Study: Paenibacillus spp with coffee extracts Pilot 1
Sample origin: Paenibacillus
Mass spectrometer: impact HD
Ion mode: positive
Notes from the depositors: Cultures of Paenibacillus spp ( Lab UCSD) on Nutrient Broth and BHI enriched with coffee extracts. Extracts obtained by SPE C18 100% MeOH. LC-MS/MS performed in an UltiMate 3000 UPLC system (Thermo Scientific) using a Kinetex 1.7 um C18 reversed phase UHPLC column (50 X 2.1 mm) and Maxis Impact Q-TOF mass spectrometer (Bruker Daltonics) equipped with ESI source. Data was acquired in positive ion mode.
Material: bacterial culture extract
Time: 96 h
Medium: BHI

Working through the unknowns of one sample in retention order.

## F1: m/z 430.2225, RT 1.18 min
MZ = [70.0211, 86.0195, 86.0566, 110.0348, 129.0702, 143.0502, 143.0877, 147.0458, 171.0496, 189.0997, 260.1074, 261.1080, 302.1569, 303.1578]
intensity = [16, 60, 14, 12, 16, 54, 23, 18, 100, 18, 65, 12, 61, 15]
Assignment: By mass alone: 129.0702 C10H9+, 110.0348 C4H4N3O+.

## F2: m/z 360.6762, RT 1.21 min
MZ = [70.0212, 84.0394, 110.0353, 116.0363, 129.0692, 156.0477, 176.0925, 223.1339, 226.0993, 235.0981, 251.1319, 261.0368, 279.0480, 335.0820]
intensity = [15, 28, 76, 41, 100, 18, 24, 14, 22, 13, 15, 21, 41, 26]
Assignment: By mass alone: 129.0692 C10H9+.

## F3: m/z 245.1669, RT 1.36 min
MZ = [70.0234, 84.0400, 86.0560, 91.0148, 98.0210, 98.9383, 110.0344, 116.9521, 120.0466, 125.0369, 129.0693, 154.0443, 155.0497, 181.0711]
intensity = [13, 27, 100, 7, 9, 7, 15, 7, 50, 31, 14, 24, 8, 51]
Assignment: Unassigned.

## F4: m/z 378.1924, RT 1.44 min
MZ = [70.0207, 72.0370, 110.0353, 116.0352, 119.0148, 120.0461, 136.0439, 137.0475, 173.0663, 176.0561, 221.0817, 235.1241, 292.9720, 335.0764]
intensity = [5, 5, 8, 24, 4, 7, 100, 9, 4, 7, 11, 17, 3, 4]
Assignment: Likely magnesium adduct ion: MgC11H31N4O7Na+. This scan alone may not settle the call. Estimated probability 0.56.

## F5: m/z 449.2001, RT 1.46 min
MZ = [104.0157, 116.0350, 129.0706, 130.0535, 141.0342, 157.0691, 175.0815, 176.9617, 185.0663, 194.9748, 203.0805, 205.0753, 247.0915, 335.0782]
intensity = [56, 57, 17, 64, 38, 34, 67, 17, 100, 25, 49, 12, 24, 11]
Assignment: By mass alone: 129.0706 C10H9+, 116.0350 C4H6NO3+.

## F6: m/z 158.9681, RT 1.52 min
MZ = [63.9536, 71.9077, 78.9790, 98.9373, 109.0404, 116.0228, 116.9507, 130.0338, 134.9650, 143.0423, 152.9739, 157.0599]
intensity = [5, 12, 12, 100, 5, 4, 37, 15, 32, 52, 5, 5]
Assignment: Likely inorganic or metal-containing ion. Estimated probability 0.80.

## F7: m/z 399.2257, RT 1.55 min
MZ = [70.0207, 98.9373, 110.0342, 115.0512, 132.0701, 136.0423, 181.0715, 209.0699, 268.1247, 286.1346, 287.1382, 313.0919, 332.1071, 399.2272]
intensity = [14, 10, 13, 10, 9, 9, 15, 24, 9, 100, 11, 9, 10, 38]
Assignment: By mass alone: 110.0342 C4H4N3O+.

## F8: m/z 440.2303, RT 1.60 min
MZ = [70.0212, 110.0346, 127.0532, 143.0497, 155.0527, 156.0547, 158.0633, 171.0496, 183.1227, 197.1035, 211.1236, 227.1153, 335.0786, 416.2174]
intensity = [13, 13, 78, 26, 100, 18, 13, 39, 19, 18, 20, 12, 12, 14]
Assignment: By mass alone: 110.0346 C4H4N3O+.

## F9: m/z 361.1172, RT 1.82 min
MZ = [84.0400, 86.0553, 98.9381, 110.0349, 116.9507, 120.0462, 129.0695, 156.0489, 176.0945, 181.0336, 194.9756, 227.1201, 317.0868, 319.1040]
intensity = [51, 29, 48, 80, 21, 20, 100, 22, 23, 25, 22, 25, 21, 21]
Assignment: By mass alone: 129.0695 C10H9+, 110.0349 C4H4N3O+.

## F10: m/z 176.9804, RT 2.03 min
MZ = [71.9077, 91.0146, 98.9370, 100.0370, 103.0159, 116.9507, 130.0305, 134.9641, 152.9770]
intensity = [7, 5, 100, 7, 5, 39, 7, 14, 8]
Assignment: Likely inorganic or metal-containing ion. Estimated probability 0.80.

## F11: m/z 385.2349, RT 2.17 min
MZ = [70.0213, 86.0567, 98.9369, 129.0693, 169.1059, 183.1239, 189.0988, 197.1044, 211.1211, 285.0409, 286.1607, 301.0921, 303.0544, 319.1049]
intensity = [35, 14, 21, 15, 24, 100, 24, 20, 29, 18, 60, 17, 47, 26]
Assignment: By mass alone: 129.0693 C10H9+.

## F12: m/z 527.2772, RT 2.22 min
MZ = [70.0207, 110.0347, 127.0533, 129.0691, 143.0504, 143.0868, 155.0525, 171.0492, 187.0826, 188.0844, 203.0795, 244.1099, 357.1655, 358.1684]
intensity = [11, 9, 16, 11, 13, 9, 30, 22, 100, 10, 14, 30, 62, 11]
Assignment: By mass alone: 129.0691 C10H9+, 110.0347 C4H4N3O+.

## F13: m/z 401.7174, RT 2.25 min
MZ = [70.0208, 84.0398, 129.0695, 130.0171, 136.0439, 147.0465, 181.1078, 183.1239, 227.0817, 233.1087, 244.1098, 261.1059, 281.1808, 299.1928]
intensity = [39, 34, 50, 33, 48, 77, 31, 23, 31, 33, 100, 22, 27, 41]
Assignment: By mass alone: 129.0695 C10H9+.

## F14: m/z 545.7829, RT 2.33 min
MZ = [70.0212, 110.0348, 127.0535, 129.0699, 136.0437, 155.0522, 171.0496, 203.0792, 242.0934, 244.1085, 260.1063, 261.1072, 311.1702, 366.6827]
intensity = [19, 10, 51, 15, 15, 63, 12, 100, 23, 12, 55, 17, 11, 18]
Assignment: By mass alone: 129.0699 C10H9+, 127.0535 C10H7+, 110.0348 C4H4N3O+.

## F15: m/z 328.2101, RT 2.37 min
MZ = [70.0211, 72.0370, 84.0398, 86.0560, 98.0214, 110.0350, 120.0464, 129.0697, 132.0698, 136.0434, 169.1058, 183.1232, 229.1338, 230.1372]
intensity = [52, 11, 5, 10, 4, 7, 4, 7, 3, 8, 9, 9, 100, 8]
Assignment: By mass alone: 129.0697 C10H9+, 110.0350 C4H4N3O+.
